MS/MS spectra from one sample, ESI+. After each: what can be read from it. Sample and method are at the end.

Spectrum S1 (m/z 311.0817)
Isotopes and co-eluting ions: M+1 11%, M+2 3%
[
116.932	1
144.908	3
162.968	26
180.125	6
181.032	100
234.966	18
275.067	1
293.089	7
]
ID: Formula candidates: C12H15N4O4S+ 0.09. RT 1233 s. Energy setting: 35.

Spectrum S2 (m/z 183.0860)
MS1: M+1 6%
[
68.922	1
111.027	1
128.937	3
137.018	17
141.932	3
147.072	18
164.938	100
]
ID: Best ion formula, uncertain: C6H15O6+. Some main peaks are unassigned, so the spectrum may be mixed. RT 1302 s. Energy setting: 35.

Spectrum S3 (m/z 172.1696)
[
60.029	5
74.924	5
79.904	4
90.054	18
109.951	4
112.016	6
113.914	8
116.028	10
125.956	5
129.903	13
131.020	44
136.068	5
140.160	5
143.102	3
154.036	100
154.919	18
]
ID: Best ion formula, uncertain: C10H22NO+. Some main peaks are unassigned, so the spectrum may be mixed. RT 1315 s. Energy setting: 35.

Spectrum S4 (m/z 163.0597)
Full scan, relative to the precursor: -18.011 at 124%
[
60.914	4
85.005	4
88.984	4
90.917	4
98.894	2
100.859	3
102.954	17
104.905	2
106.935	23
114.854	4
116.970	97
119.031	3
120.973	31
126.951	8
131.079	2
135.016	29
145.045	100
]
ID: Best ion formula, uncertain: C6H11O5+. Some main peaks are unassigned, so the spectrum may be mixed. RT 1227 s. Energy setting: 35.

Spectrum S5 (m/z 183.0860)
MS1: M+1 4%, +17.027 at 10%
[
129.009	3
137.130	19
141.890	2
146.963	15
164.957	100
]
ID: Best ion formula, uncertain: C6H15O6+. This scan alone may not settle the call. Some main peaks are unassigned, so the spectrum may be mixed. RT 1272 s. Energy setting: 35.

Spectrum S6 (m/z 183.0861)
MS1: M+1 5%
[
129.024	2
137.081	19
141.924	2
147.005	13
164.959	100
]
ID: Best ion formula, uncertain: C6H15O6+. Some main peaks are unassigned, so the spectrum may be mixed. RT 1269 s. Energy setting: 35.

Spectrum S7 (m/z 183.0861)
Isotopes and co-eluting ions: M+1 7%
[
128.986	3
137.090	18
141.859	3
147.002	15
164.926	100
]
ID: Best ion formula, uncertain: C6H15O6+. This scan alone may not settle the call. Some main peaks are unassigned, so the spectrum may be mixed. RT 1277 s. Energy setting: 35.

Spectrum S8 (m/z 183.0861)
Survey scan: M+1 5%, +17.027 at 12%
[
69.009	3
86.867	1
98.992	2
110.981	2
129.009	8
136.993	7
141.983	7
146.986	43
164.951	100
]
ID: Best ion formula, uncertain: C6H15O6+. This scan alone may not settle the call. Some main peaks are unassigned, so the spectrum may be mixed. RT 1361 s. Energy setting: 35.

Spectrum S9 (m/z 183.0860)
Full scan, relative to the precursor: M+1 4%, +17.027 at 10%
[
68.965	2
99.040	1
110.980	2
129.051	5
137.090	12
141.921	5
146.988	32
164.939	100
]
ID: Best ion formula, uncertain: C6H15O6+. Some main peaks are unassigned, so the spectrum may be mixed. RT 1331 s. Energy setting: 35.

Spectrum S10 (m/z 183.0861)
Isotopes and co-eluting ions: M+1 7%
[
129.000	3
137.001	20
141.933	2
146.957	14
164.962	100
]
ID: Best ion formula, uncertain: C6H15O6+. This scan alone may not settle the call. Some main peaks are unassigned, so the spectrum may be mixed. RT 1277 s. Energy setting: 35.

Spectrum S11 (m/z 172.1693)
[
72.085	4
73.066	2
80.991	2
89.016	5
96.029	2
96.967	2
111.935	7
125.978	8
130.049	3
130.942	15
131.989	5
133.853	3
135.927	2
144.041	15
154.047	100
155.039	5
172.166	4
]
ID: Best ion formula, uncertain: C10H22NO+. Some main peaks are unassigned, so the spectrum may be mixed. RT 1341 s. Energy setting: 35.

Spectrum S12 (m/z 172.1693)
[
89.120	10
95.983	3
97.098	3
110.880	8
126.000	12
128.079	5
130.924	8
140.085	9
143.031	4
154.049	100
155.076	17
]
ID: Best ion formula, uncertain: C10H22NO+. Some main peaks are unassigned, so the spectrum may be mixed. RT 1221 s. Energy setting: 35.

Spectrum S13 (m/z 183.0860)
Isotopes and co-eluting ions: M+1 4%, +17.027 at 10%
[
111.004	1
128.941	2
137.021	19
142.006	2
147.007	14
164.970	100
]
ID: Best ion formula, uncertain: C6H15O6+. This scan alone may not settle the call. Some main peaks are unassigned, so the spectrum may be mixed. RT 1273 s. Energy setting: 35.

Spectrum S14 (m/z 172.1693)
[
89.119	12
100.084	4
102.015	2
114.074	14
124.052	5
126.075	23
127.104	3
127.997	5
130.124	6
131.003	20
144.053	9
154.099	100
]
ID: Best ion formula, uncertain: C10H22NO+. Some main peaks are unassigned, so the spectrum may be mixed. RT 1309 s. Energy setting: 35.

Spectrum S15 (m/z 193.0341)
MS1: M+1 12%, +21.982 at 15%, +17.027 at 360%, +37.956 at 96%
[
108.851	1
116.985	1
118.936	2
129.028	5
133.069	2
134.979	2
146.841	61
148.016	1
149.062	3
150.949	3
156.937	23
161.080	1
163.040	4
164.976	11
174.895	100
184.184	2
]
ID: Likely inorganic or metal-containing ion. Confidence 0.65. RT 1263 s. Energy setting: 35.

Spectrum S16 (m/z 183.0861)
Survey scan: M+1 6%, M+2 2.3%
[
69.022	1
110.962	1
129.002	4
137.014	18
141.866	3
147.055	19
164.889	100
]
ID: Best ion formula, uncertain: C6H15O6+. Some main peaks are unassigned, so the spectrum may be mixed. RT 1299 s. Energy setting: 35.

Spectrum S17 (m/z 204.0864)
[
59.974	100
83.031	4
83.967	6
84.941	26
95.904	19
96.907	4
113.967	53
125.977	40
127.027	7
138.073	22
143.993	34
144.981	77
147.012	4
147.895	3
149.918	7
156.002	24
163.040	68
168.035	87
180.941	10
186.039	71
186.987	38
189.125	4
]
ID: Best ion formula, uncertain: C8H14NO5+. Another ion of the same compound would help confirm this. Some main peaks are unassigned, so the spectrum may be mixed. RT 1285 s. Energy setting: 35.

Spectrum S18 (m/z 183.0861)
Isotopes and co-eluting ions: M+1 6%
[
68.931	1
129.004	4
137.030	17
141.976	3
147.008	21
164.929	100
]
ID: Best ion formula, uncertain: C6H15O6+. Some main peaks are unassigned, so the spectrum may be mixed. RT 1305 s. Energy setting: 35.

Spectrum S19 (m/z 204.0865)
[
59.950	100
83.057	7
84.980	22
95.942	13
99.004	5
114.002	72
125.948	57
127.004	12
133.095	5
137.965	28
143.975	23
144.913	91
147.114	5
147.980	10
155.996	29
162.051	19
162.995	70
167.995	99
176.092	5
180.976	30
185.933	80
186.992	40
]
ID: Best ion formula, uncertain: C8H14NO5+. Another ion of the same compound would help confirm this. Some main peaks are unassigned, so the spectrum may be mixed. RT 1312 s. Energy setting: 35.

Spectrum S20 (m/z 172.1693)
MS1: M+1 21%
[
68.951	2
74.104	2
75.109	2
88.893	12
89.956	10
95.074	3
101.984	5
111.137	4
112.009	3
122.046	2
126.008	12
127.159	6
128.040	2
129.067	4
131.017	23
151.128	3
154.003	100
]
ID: Best ion formula, uncertain: C10H22NO+. Some main peaks are unassigned, so the spectrum may be mixed. RT 1339 s. Energy setting: 35.

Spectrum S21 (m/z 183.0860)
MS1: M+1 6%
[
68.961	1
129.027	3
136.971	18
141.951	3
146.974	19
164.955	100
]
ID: Best ion formula, uncertain: C6H15O6+. This scan alone may not settle the call. Some main peaks are unassigned, so the spectrum may be mixed. RT 1302 s. Energy setting: 35.

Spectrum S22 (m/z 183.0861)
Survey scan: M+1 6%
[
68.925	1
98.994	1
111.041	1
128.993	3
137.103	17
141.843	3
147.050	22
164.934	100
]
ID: Best ion formula, uncertain: C6H15O6+. This scan alone may not settle the call. Some main peaks are unassigned, so the spectrum may be mixed. RT 1305 s. Energy setting: 35.

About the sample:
Listed for the study as a whole: Petroselinum crispum, blank sample
MS platform: LTQ-FT (Thermo Fisher Scientific)
Run details: cultivar: Paramount; organism: Petroselinum crispum; treatment: greenhouse grown, 15N labeled; tissue: shoot
Title: LC-MS analysis of parsley
Accession: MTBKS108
